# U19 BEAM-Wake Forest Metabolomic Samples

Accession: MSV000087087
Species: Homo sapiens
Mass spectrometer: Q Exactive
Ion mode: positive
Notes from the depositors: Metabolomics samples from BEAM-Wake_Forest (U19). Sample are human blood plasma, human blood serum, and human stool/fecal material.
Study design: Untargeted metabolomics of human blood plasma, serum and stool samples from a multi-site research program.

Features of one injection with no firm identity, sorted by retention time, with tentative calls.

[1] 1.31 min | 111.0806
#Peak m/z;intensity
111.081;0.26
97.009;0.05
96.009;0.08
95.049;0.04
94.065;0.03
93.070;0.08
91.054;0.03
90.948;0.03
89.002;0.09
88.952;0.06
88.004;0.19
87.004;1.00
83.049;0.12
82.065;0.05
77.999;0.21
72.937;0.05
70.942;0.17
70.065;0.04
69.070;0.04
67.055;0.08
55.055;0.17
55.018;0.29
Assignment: Tentative composition C7H11O+. Some main peaks are unassigned, so the spectrum may be mixed.

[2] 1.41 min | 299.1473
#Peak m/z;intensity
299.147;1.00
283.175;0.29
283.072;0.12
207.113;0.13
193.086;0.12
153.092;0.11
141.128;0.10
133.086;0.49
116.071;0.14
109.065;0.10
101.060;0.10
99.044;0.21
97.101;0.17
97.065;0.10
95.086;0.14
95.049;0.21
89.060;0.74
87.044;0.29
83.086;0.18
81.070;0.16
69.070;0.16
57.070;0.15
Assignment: Low-mass fragments fit 141.128 C9H17O+, 133.086 C6H13O3+, 116.071 C5H10NO2+, 109.065 C7H9O+, 101.060 C5H9O2+, 99.044 C5H7O2+, 97.101 C7H13+, 97.065 C6H9O+, 95.086 C7H11+, 95.049 C6H7O+, 89.060 C4H9O2+, 87.044 C4H7O2+, 83.086 C6H11+, 81.070 C6H9+, 69.070 C5H9+, 57.070 C4H9+. Often a marker: 133.086 (polyethylene glycol unit), 89.060 (polyethylene glycol unit); isomers are possible.

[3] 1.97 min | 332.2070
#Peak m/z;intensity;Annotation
332.207;0.04;C16H30NO6+ precursor
287.059;0.03;
283.097;0.03;
281.138;0.03;
279.123;0.03;
253.144;0.04;C14H21O4+ (loss of C2H9NO2)
251.128;0.05;C14H19O4+ (loss of C2H11NO2)
235.133;0.04;
168.074;0.06;
167.070;1.00;C9H11O3+
153.055;0.07;C8H9O3+
149.060;0.22;C9H9O2+
138.064;0.04;
137.060;0.97;C8H9O2+
135.044;0.05;C8H7O2+
109.065;0.03;
99.044;0.07;C5H7O2+
95.049;0.06;C6H7O+
74.097;0.06;C4H12N+
Assignment: Tentative composition C16H30NO6+. The call may need more than this one scan. Confidence 0.76.

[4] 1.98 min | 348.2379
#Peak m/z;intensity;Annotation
314.160;0.16;
285.170;0.18;C15H25O5+ (loss of C2H9NO)
267.159;1.00;C15H23O4+ (loss of C2H11NO2)
251.164;0.26;C15H23O3+ (loss of C2H11NO3)
249.149;0.55;C15H21O3+ (loss of C2H13NO3)
231.138;0.17;C15H19O2+
209.117;0.55;
185.081;0.25;C9H13O4+
167.107;0.14;C10H15O2+
165.091;0.15;C10H13O2+
153.091;0.19;C9H13O2+
153.055;0.22;C8H9O3+
149.096;0.20;C10H13O+
125.060;0.16;C7H9O2+
123.081;0.16;
111.081;0.17;C7H11O+
109.065;0.21;C7H9O+
101.060;0.15;C5H9O2+
99.044;0.36;C5H7O2+
95.049;0.20;C6H7O+
89.107;0.15;
85.065;0.20;C5H9O+
Assignment: Tentative composition C17H34NO6+. Confidence 0.65.

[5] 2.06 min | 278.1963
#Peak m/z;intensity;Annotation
243.123;0.78;
225.149;0.90;C13H21O3+ (loss of 2 H2O + NH3)
225.112;0.76;
207.138;1.00;C13H19O2+ (loss of H9NO3)
207.102;0.57;
197.118;0.69;C11H17O3+ (loss of C2H11NO2)
195.103;0.33;
179.107;0.34;C11H15O2+ (loss of C2H13NO3)
155.071;0.44;
149.096;0.39;C10H13O+
143.107;0.40;C8H15O2+
139.076;0.29;C8H11O2+
137.097;0.31;C9H13O+
125.096;0.32;C8H13O+
123.081;0.32;
111.081;0.35;C7H11O+
109.065;0.32;C7H9O+
107.086;0.38;C8H11+
101.060;0.32;C5H9O2+
99.044;0.64;C5H7O2+
97.065;0.33;C6H9O+
83.049;0.33;C5H7O+
Assignment: Ion C13H28NO5+, likely [M+NH4]+ of C13H24O5; structure open. Confidence 0.79.

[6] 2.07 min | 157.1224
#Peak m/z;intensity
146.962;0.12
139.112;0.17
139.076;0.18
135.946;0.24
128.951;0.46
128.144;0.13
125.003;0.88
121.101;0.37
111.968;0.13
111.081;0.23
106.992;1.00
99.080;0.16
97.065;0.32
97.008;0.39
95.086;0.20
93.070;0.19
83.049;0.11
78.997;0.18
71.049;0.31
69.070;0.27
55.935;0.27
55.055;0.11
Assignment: Ion C9H17O2+, likely [M+H]+ of C9H16O2; structure open. Some main peaks are unassigned, so the spectrum may be mixed.

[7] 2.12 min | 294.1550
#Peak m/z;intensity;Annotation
260.121;0.05;
259.118;0.45;C12H19O6+ (loss of H2O + NH3)
242.110;0.04;
241.107;0.30;C12H17O5+ (loss of 2 H2O + NH3)
209.118;0.03;
185.081;0.05;C9H13O4+
168.074;0.06;
167.070;0.67;C9H11O3+
140.079;0.11;
139.076;1.00;C8H11O2+
136.076;0.07;
121.065;0.08;C8H9O+
111.081;0.12;C7H11O+
93.070;0.10;C7H9+
Assignment: Tentatively the lipid MG 9:2;O3 (C12H20O7, [M+NH4]+). Confidence 0.50.

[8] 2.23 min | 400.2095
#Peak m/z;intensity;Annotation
400.210;0.19;C16H35NO8P+ precursor
382.199;0.06;C16H33NO7P+ (loss of H2O)
217.144;0.04;C11H21O4+
185.077;0.06;
184.074;0.98;C5H15NO4P+
145.050;0.04;C6H9O4+
125.000;0.06;C2H6O4P+
105.110;0.09;
104.107;1.00;C5H14NO+
97.029;0.04;
86.097;0.21;C5H12N+
85.028;0.08;C4H5O2+
60.081;0.05;C3H10N+
Assignment: Tentatively the lipid LPC 8:0;O (C16H34NO8P, [M+H]+). Confidence 0.61.

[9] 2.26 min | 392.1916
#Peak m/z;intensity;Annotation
214.116;0.14;
213.112;1.00;C11H17O4+
196.105;0.11;
195.102;0.96;C11H15O3+
168.074;0.05;
167.070;0.56;C9H11O3+
164.079;0.04;
163.075;0.34;C10H11O2+
153.055;0.04;
150.027;0.04;
149.023;0.31;C8H5O3+
135.081;0.07;C9H11O+
107.049;0.11;C7H7O+
85.028;0.05;C4H5O2+
71.086;0.04;C5H11+
57.070;0.03;
Assignment: [M+NH4]+ of C17H26O9; a weak lead is Dihydrosyringin, COc1cc(CCCO)cc(OC)c1OC1OC(CO)C(O)C(O)C1O or something close to it. Confidence 0.62.
Candidates for C17H26O9 [M+NH4]+, with the chance of each: Dihydrosyringin, COc1cc(CCCO)cc(OC)c1OC1OC(CO)C(O)C(O)C1O, p=62%; none of these, p=38%

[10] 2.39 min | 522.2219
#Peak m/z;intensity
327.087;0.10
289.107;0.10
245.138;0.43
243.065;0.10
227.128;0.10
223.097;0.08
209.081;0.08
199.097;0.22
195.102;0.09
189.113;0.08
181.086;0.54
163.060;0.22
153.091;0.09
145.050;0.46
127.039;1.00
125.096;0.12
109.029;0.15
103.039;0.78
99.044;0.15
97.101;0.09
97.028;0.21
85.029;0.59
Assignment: Low-mass fragments fit 163.060 C6H11O5+, 153.091 C9H13O2+, 145.050 C6H9O4+, 127.039 C6H7O3+, 125.096 C8H13O+, 109.029 C6H5O2+, 103.039 C4H7O3+, 99.044 C5H7O2+, 97.101 C7H13+, 97.028 C5H5O2+, 85.029 C4H5O2+. Often a marker: 163.060 (hexose oxonium); isomers are possible.

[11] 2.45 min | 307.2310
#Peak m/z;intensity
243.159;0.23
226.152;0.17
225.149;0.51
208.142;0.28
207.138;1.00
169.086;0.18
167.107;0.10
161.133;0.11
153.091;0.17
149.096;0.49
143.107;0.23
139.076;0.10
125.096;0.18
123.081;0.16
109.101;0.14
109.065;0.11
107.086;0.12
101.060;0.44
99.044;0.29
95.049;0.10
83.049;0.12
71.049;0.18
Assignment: Low-mass fragments fit 107.086 C8H11+, 101.060 C5H9O2+, 99.044 C5H7O2+, 95.049 C6H7O+, 83.049 C5H7O+, 71.049 C4H7O+.

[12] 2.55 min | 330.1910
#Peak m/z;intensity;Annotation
295.154;0.44;C16H23O5+ (loss of H2O + NH3)
269.138;0.50;C14H21O5+ (loss of C2H7NO)
209.118;0.59;C12H17O3+
187.097;0.36;C9H15O4+
183.102;0.51;C10H15O3+
181.086;0.33;C10H13O3+
173.128;0.66;
169.086;0.38;C9H13O3+
165.091;0.32;C10H13O2+
149.096;0.34;C10H13O+
149.060;0.57;C9H9O2+
127.076;0.36;C7H11O2+
125.096;0.32;C8H13O+
125.060;0.42;C7H9O2+
123.081;0.48;
109.065;0.53;C7H9O+
99.044;1.00;C5H7O2+
97.065;0.32;C6H9O+
95.086;0.33;C7H11+
95.049;0.39;C6H7O+
86.097;0.33;C5H12N+
74.097;0.37;C4H12N+
Assignment: Ion C16H28NO6+, likely [M+H]+ of C16H27NO6; structure open. This scan alone may not settle the call. Confidence 0.72.

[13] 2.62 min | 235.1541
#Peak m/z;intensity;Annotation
219.102;0.12;
217.143;0.47;C11H21O4+ (loss of H2O)
201.113;0.12;C10H17O4+ (loss of CH6O)
191.143;0.10;
183.102;0.08;C10H15O3+ (loss of CH8O2)
143.107;0.23;C8H15O2+ (loss of C3H8O3)
137.096;0.13;C9H13O+ (loss of C2H10O4)
133.101;0.09;C10H13+
126.100;0.09;
125.096;1.00;C8H13O+
119.086;0.09;C9H11+
107.086;0.39;C8H11+
99.044;0.09;C5H7O2+
98.105;0.08;
97.101;0.99;C7H13+
83.086;0.26;C6H11+
81.070;0.15;C6H9+
79.054;0.25;C6H7+
69.070;0.09;C5H9+
69.034;0.08;C4H5O+
67.055;0.10;C5H7+
55.055;0.33;C4H7+
Assignment: Tentatively the lipid MG 8:0;O (C11H22O5, [M+H]+). Confidence 0.79.

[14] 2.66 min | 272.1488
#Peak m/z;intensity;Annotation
255.123;0.39;C13H19O5+ (loss of NH3)
239.128;0.31;
237.148;0.22;
237.112;0.53;C13H17O4+ (loss of H2O + NH3)
226.053;0.24;
219.102;0.78;C13H15O3+ (loss of 2 H2O + NH3)
209.117;0.24;C12H17O3+ (loss of CH5NO2)
195.102;0.18;C11H15O3+ (loss of C2H7NO2)
191.107;0.23;C12H15O2+ (loss of CH7NO3)
181.086;0.20;C10H13O3+ (loss of C3H9NO2)
177.091;0.19;C11H13O2+ (loss of C2H9NO3)
173.096;0.54;C12H13O+ (loss of CH9NO4)
159.080;1.00;C11H11O+
153.091;0.24;C9H13O2+
149.096;0.29;C10H13O+
127.076;0.40;C7H11O2+
113.964;0.21;
111.081;0.28;C7H11O+
109.065;0.21;C7H9O+
99.044;0.48;C5H7O2+
97.065;0.42;C6H9O+
95.049;0.22;C6H7O+
Assignment: Ion C13H22NO5+, likely [M+NH4]+ of C13H18O5; structure open. Confidence 0.76.

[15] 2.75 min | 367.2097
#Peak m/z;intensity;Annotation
367.209;0.78;C18H32NaO6+ precursor
351.214;0.05;
349.199;0.04;
237.143;0.09;
236.139;1.00;
218.129;0.40;
189.113;0.09;C9H17O4+
171.102;0.10;C9H15O3+
165.091;0.05;C10H13O2+
153.091;0.04;
148.051;0.04;
143.107;0.09;C8H15O2+
135.081;0.04;C9H11O+
127.039;0.04;
125.096;0.05;C8H13O+
123.081;0.05;
109.065;0.06;C7H9O+
107.086;0.05;C8H11+
99.081;0.18;C6H11O+
99.044;0.09;C5H7O2+
95.049;0.04;
71.085;0.07;C5H11+
Assignment: Tentative composition C18H32NaO6+. Confidence 0.63.

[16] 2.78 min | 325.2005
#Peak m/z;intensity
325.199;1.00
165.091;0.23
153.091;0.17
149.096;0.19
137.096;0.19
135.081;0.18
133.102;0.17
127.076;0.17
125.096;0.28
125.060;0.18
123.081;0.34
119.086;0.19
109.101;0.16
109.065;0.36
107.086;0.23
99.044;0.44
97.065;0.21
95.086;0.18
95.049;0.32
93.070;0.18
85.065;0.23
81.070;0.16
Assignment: Formula candidates: C18H29O5+ (100% of fragment height). Assuming C18H29O5+: fragments: 165.091 C10H13O2+, 153.091 C9H13O2+, 149.096 C10H13O+, 137.096 C9H13O+, 135.081 C9H11O+, 133.102 C10H13+, 127.076 C7H11O2+, 125.096 C8H13O+, 125.060 C7H9O2+, 119.086 C9H11+, 109.101 C8H13+, 109.065 C7H9O+, 107.086 C8H11+, 99.044 C5H7O2+, 97.065 C6H9O+, 95.086 C7H11+, 95.049 C6H7O+, 93.070 C7H9+, 85.065 C5H9O+, 81.070 C6H9+. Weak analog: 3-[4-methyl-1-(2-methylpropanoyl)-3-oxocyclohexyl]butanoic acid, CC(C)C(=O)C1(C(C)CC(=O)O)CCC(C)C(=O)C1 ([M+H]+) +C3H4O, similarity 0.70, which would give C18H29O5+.

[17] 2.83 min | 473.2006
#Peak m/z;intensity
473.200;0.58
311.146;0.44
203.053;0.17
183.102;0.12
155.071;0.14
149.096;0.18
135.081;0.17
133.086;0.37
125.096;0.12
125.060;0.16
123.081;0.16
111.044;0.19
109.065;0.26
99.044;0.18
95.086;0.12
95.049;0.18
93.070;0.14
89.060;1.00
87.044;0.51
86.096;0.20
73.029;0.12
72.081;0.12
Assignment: Low-mass fragments fit 155.071 C8H11O3+, 149.096 C10H13O+, 135.081 C9H11O+, 133.086 C6H13O3+, 125.096 C8H13O+, 125.060 C7H9O2+, 111.044 C6H7O2+, 109.065 C7H9O+, 99.044 C5H7O2+, 95.086 C7H11+, 95.049 C6H7O+, 93.070 C7H9+, 89.060 C4H9O2+, 87.044 C4H7O2+, 86.096 C5H12N+, 73.029 C3H5O2+, 72.081 C4H10N+. Often a marker: 133.086 (polyethylene glycol unit), 89.060 (polyethylene glycol unit), 86.096 (leucine or isoleucine immonium); isomers are possible. Formula candidates: C21H30N4NaO7+ (100% of fragment height).

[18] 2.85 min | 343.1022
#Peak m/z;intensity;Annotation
325.092;0.07;C15H17O8+ (loss of H2O)
309.170;0.04;
291.159;0.03;
182.053;0.11;
181.050;1.00;C9H9O4+
163.075;0.06;C10H11O2+
155.070;0.06;C8H11O3+
151.076;0.04;
140.047;0.05;
137.060;0.11;C8H9O2+
133.065;0.03;
123.081;0.04;
109.065;0.05;C7H9O+
109.029;0.04;C6H5O2+
99.044;0.07;C5H7O2+
97.028;0.04;
95.049;0.06;C6H7O+
89.060;0.06;C4H9O2+
85.028;0.05;C4H5O2+
81.034;0.10;C5H5O+
69.034;0.04;C4H5O+
59.050;0.05;C3H7O+
Assignment: [M+H-H2O]+ of C15H20O10; a weak lead is COc1cc(C(=O)OCC2OC(O)C(O)C(O)C2O)cc(OC)c1O or something close to it. Confidence 0.63.
Candidates, with the chance of each: COc1cc(C(=O)OCC2OC(O)C(O)C(O)C2O)cc(OC)c1O as [M+H-H2O]+, p=63%; Benzoic acid + 1O, 2MeO, O-Hex, COc1cc(C(=O)OC2OC(CO)C(O)C(O)C2O)cc(OC)c1O as [M+H-H2O]+, p=7%; COc1cc2cc(OC)c1OC1OC(COC2=O)C(O)C(O)C1O as [M+H]+, p=5%; COc1cc(C(=O)OC2C(O)OC(CO)C(O)C2O)cc(OC)c1O as [M+H-H2O]+, p=4%; none of these, p=21%

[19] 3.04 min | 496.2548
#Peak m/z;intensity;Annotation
299.164;0.03;
282.157;0.04;
281.154;0.18;
188.115;0.03;
187.112;0.19;C13H15O+
161.096;0.05;C11H13O+
147.081;0.09;C10H11O+
133.065;0.22;C9H9O+
121.065;0.04;
108.053;0.07;
107.049;1.00;C7H7O+
Assignment: [M+NH4]+ of C25H34O9; a weak lead is OCC1OC(OC(CCc2ccc(O)cc2)CC(O)CCc2ccc(O)cc2)C(O)C(O)C1O or something close to it. Confidence 0.52.
Candidates for C25H34O9 [M+NH4]+, with the chance of each: OCC1OC(OC(CCc2ccc(O)cc2)CC(O)CCc2ccc(O)cc2)C(O)C(O)C1O, p=52%; OCC1OC(OC(CCc2ccc(O)cc2)C(O)CCCc2ccc(O)cc2)C(O)C(O)C1O, p=6%; none of these, p=42%

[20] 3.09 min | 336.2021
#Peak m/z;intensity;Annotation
302.168;0.10;
301.165;0.49;C15H25O6+ (loss of H2O + NH3)
284.158;0.18;
283.154;1.00;C15H23O5+ (loss of 2 H2O + NH3)
228.131;0.06;
227.128;0.45;C12H19O4+
209.118;0.16;C12H17O3+
191.107;0.35;C12H15O2+
182.082;0.12;C9H12NO3+
181.123;0.28;C11H17O2+
173.096;0.06;C12H13O+
164.071;0.10;C9H10NO2+
163.112;0.24;C11H15O+
153.128;0.10;C10H17O+
145.102;0.07;C11H13+
123.081;0.06;
121.101;0.07;C9H13+
111.044;0.19;C6H7O2+
109.101;0.09;C8H13+
109.065;0.07;C7H9O+
99.044;0.06;C5H7O2+
95.049;0.22;C6H7O+
Assignment: Tentatively the lipid MG 12:2;O3 (C15H26O7, [M+NH4]+). Confidence 0.51.

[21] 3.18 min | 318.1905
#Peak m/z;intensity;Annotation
301.154;0.18;
283.155;0.12;C15H23O5+ (loss of H2O + NH3)
273.160;0.33;
241.143;0.06;C13H21O4+ (loss of C2H7NO2)
223.133;0.19;C13H19O3+ (loss of C2H9NO3)
205.123;0.09;C13H17O2+
194.082;0.56;
166.086;1.00;C9H12NO2+
148.076;0.96;C9H10NO+
143.107;0.09;C8H15O2+
143.071;0.06;C7H11O3+
125.096;0.15;C8H13O+
125.060;0.11;C7H9O2+
107.086;0.12;C8H11+
101.060;0.26;C5H9O2+
99.044;0.15;C5H7O2+
97.101;0.06;C7H13+
97.065;0.12;C6H9O+
95.086;0.08;C7H11+
85.065;0.06;C5H9O+
71.049;0.07;C4H7O+
59.050;0.10;C3H7O+
Assignment: Tentative composition C15H28NO6+. Confidence 0.57.

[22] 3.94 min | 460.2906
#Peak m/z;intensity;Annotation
209.117;0.32;C12H17O3+
165.091;0.34;C10H13O2+
153.091;0.30;C9H13O2+
143.107;0.35;C8H15O2+
135.081;0.27;C9H11O+
127.076;0.27;C7H11O2+
125.096;0.47;C8H13O+
123.081;0.43;
121.065;0.55;C8H9O+
109.102;0.28;C8H13+
109.065;0.28;C7H9O+
107.086;0.47;C8H11+
99.044;0.82;C5H7O2+
95.049;0.24;C6H7O+
93.070;0.36;C7H9+
89.060;0.57;C4H9O2+
85.065;0.30;C5H9O+
83.049;0.45;C5H7O+
81.070;0.34;C6H9+
71.049;0.28;C4H7O+
59.050;1.00;C3H7O+
55.055;0.28;C4H7+
Assignment: Ion C23H42NO8+, likely [M+NH4]+ of C23H38O8; structure open. Confidence 0.87.
